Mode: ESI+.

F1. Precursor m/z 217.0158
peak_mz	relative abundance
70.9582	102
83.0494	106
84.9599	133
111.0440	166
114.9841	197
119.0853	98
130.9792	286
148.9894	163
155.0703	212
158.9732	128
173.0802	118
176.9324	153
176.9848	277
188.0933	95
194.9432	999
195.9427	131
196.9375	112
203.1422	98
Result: Reads as iron adduct ion (FeC7H13O4+). Confidence 0.92. RT 0.8 min.

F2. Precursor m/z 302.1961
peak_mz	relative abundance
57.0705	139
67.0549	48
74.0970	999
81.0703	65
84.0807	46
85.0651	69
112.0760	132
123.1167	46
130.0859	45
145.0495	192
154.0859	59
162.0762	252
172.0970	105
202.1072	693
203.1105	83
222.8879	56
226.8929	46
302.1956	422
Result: C15H28NO5+; most likely C15H27NO5 as [M+H]+. No structure assigned. Confidence 0.84. RT 0.7 min.
Structure candidates for C15H27NO5 [M+H]+, most likely first: CC1(C)CC(O)CC(C)(C)N1CCOC(=O)CCC(=O)O 27%; CC1(C)CC(O)CC(C)(C)N1C(CCCC(=O)O)C(=O)O (in silico) 11%; CC1(C)CC(O)CC(C)(C)N1CCOC(=O)CCOC=O 7%; other 55%
Assigned peaks: 302.1956 precursor; 202.1072 C9H16NO4+; 172.0970 C8H14NO3+; 162.0762 C6H12NO4+; 154.0859 C8H12NO2+; 145.0495 C6H9O4+; 130.0859 C6H12NO2+; 112.0760 C6H10NO+; 85.0651 C5H9O+; 84.0807 C5H10N+; 81.0703 C6H9+; 74.0970 C4H12N+; 67.0549 C5H7+; 57.0705 C4H9+

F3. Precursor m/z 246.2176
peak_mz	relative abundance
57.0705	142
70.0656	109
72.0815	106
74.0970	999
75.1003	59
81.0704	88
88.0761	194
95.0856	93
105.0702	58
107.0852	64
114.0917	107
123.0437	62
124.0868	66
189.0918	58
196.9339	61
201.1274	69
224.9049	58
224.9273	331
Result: By mass alone: 114.0917 C6H12NO+, 95.0856 C7H11+, 88.0761 C4H10NO+, 74.0970 C4H12N+, 70.0656 C4H8N+. No formula scored well. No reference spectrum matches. RT 0.8 min.

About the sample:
Source given for the study: environmental samples
MS platform: Q Exactive HF
Study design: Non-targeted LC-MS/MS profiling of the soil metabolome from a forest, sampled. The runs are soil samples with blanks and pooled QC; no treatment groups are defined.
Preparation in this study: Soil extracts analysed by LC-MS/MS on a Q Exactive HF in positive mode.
Setting: forest
Material: forest soil
Method: positive mode LC-MS/MS, Q Exactive HF
Study: Tuebingen Forest Soil Meta-Metabolome
Repository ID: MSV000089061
